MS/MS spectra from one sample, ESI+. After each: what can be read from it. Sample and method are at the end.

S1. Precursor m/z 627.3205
55.055 33
83.086 59 C6H11+
108.081 105 C7H10N+
126.091 185 C7H12NO+
150.091 999 C9H12NO+
151.095 85
166.069 252 C9H12NS+
167.072 26
168.048 193 C8H10NOS+
168.102 240 C9H14NO2+
169.105 22
180.102 30
210.058 224 C10H12NO2S+
211.061 24
233.165 118 C14H21N2O+
275.175 794 C16H23N2O2+
276.178 124
291.151 77
293.185 353 C16H25N2O3+
294.189 57
335.142 203
336.144 34
What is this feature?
Ion formula probably C33H47N4O6S+. RT 4.0 min.

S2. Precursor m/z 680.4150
175.112 22
180.102 24
195.117 32
203.106 26
251.179 180 C19H23+
252.183 30
269.190 589 C19H25O+
270.193 114
279.174 28
297.184 76 C20H25O2+
313.179 82 C20H25O3+
314.181 31
315.195 999 C20H27O3+
316.199 205
329.246 33
331.190 301 C20H27O4+
332.192 107
332.223 111 C20H30NO3+
333.231 23
349.198 35
447.346 22
Best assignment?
Ion formula probably C40H58NO8+. RT 4.0 min.

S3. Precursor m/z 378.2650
67.055 63 C5H7+
81.070 132 C6H9+
93.070 68 C7H9+
95.086 154 C7H11+
107.086 72 C8H11+
109.101 105 C8H13+
119.086 56 C9H11+
121.101 65
133.101 59 C10H13+
145.101 58 C11H13+
195.117 115 C15H15+
251.179 385 C19H23+
252.183 99
269.190 999 C19H25O+
270.193 240
279.232 91 C18H31O2+
297.184 121 C20H25O2+
315.195 873 C20H27O3+
316.198 206
337.177 81
359.222 101
360.260 58
Which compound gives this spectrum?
C22H36NO4+; most likely C22H32O4 as [M+NH4]+. No structure assigned. RT 4.0 min.

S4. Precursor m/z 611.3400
55.055 49 C4H7+
83.086 132 C6H11+
126.091 173 C7H12NO+
166.086 128 C9H12NO2+
180.102 350 C10H14NO2+
225.139 55 C15H17N2+
283.145 52 C17H19N2O2+
301.154 181 C17H21N2O3+
303.169 73 C17H23N2O3+
317.149 52 C17H21N2O4+
318.153 69
343.165 999 C19H23N2O4+
344.170 209
350.222 80 C22H28N3O+
361.176 403 C19H25N2O5+
362.181 80
426.239 46 C24H32N3O4+
468.249 318 C26H34N3O5+
469.251 88
485.247 119 C30H33N2O4+
486.260 637 C26H36N3O6+
487.261 183
Which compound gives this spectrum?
C33H47N4O7+; most likely C33H46N4O7 as [M+H]+. No structure assigned. RT 4.0 min.

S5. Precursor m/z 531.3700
81.070 47 C6H9+
83.086 30 C6H11+
93.070 49 C7H9+
95.086 54 C7H11+
105.070 27 C8H9+
107.086 44 C8H11+
109.102 31 C8H13+
119.086 36 C9H11+
121.101 47
122.027 59
123.081 17 C8H11O+
133.102 29 C10H13+
140.069 34
145.102 30 C11H13+
147.117 32 C11H15+
149.096 27 C10H13O+
159.117 22 C12H15+
345.241 59 C22H33O3+
361.238 40 C22H33O4+
363.252 43 C22H35O4+
463.240 38
531.368 999 C32H51O6+ precursor
What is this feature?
Ion formula probably C32H51O6+. This scan alone may not settle the call. RT 4.0 min.

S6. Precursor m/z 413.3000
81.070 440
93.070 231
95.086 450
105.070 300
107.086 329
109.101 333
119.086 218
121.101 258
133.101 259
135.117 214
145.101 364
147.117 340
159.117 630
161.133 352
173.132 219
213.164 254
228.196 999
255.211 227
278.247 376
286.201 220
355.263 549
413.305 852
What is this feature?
Low-mass fragments fit 173.132 C13H17+, 161.133 C12H17+, 159.117 C12H15+, 147.117 C11H15+, 145.101 C11H13+, 135.117 C10H15+, 133.101 C10H13+, 119.086 C9H11+, 109.101 C8H13+, 107.086 C8H11+, 105.070 C8H9+, 95.086 C7H11+, 93.070 C7H9+, 81.070 C6H9+. No confident formula. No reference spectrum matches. RT 4.0 min.

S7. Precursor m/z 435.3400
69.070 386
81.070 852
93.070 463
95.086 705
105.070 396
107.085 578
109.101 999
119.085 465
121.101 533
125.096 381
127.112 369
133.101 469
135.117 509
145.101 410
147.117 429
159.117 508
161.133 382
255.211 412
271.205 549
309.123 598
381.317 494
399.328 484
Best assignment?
Low-mass fragments fit 161.133 C12H17+, 159.117 C12H15+, 147.117 C11H15+, 145.101 C11H13+, 135.117 C10H15+, 133.101 C10H13+, 119.085 C9H11+, 109.101 C8H13+, 107.085 C8H11+, 105.070 C8H9+, 95.086 C7H11+, 93.070 C7H9+, 81.070 C6H9+, 69.070 C5H9+. No confident formula. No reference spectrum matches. RT 4.1 min.

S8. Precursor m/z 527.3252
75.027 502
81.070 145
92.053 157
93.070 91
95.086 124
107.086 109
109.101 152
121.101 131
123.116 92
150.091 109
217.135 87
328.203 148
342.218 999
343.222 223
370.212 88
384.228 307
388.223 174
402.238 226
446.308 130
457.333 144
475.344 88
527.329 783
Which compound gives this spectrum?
Low-mass fragments fit 123.116 C9H15+, 109.101 C8H13+, 107.086 C8H11+, 95.086 C7H11+, 93.070 C7H9+, 81.070 C6H9+. No confident formula. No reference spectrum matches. RT 4.1 min.

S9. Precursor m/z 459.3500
69.070 175 C5H9+
81.070 420 C6H9+
93.070 256 C7H9+
95.086 484 C7H11+
105.070 188 C8H9+
107.086 307 C8H11+
109.101 382 C8H13+
119.086 231 C9H11+
121.101 334
123.117 196 C9H15+
133.101 268 C10H13+
135.117 218 C10H15+
145.101 226 C11H13+
147.117 288 C11H15+
149.096 316 C10H13O+
159.117 535 C12H15+
161.133 347 C12H17+
173.133 249 C13H17+
175.148 191 C13H19+
280.263 999
423.329 307 C29H43O2+
441.341 379
Identity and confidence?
Ion formula C29H47O4+; adduct and structure open. RT 4.1 min.

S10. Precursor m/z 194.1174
57.070 30 C4H9+
58.066 153 C3H8N+
67.055 23 C5H7+
81.070 45 C6H9+
89.060 33
93.070 37 C7H9+
95.086 25 C7H11+
107.049 26 C7H7O+
107.086 25 C8H11+
107.960 114
109.959 125
121.101 27
133.101 27 C10H13+
135.044 440 C8H7O2+
135.117 33 C10H15+
136.047 42
151.949 33
153.948 33
161.060 25
171.959 24
177.163 27
194.118 999 C11H16NO2+ precursor
Annotation?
C11H16NO2+; most likely C11H15NO2 as [M+H]+. No structure assigned. RT 4.1 min.

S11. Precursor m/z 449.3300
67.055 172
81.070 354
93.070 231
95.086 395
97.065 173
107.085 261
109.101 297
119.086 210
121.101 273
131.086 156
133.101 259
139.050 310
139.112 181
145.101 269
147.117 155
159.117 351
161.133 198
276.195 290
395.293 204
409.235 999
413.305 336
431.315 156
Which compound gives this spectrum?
Low-mass fragments fit 161.133 C12H17+, 159.117 C12H15+, 147.117 C11H15+, 145.101 C11H13+, 133.101 C10H13+, 131.086 C10H11+, 119.086 C9H11+, 109.101 C8H13+, 107.085 C8H11+, 95.086 C7H11+, 93.070 C7H9+, 81.070 C6H9+, 67.055 C5H7+. No confident formula. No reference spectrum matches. RT 4.1 min.

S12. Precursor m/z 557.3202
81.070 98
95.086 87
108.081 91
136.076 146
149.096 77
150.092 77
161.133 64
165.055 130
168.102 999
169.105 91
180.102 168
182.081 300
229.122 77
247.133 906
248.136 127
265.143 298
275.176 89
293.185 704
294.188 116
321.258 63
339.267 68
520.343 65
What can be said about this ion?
Low-mass fragments fit 161.133 C12H17+, 108.081 C7H10N+, 95.086 C7H11+, 81.070 C6H9+. No confident formula. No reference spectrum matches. RT 4.2 min.

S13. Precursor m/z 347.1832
67.055 31
81.070 48 C6H9+
95.086 64 C7H11+
97.101 49 C7H13+
107.086 49 C8H11+
109.101 51 C8H13+
121.101 40
125.096 72 C8H13O+
135.116 33
145.101 34
149.096 46 C10H13O+
173.117 34
179.071 50 C10H11O3+
189.112 78 C9H17O4+
201.091 144 C13H13O2+
227.107 79 C15H15O2+
283.167 84 C19H23O2+
299.200 52
329.174 999 C20H25O4+
329.248 35
330.178 220
347.184 326 C20H27O5+ precursor
Which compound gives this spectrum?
C20H27O5+; most likely C20H26O5 as [M+H]+. No structure assigned. This scan alone may not settle the call. RT 4.2 min.

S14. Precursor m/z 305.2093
69.070 48 C5H9+
81.070 71 C6H9+
83.086 52 C6H11+
95.086 113 C7H11+
107.085 51 C8H11+
109.101 66 C8H13+
121.101 60
123.117 50 C9H15+
133.101 48 C10H13+
147.117 69 C11H15+
149.096 999 C10H13O+
150.100 95
180.102 707
181.106 80
214.111 72
215.119 69
224.125 92
233.131 45
241.195 49 C18H25+
242.136 54
287.200 107 C19H27O2+
305.211 88 C19H29O3+ precursor
Which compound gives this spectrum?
Ion formula probably C19H29O3+. This scan alone may not settle the call. RT 4.2 min.

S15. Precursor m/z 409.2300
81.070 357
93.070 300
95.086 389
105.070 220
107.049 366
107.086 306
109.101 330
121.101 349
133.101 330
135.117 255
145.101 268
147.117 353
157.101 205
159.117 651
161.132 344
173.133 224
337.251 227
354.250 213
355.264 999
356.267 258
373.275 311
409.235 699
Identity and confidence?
Low-mass fragments fit 173.133 C13H17+, 161.132 C12H17+, 159.117 C12H15+, 157.101 C12H13+, 147.117 C11H15+, 145.101 C11H13+, 135.117 C10H15+, 133.101 C10H13+, 109.101 C8H13+, 107.086 C8H11+, 105.070 C8H9+, 95.086 C7H11+, 93.070 C7H9+, 81.070 C6H9+. No confident formula. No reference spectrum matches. RT 4.2 min.

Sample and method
Source: Rattus norvegicus
Acquired on: Q Exactive
Preparation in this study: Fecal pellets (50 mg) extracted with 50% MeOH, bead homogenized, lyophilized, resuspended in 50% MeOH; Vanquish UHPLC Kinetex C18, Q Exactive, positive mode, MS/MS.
Material: feces
Study: ONR RatStudy
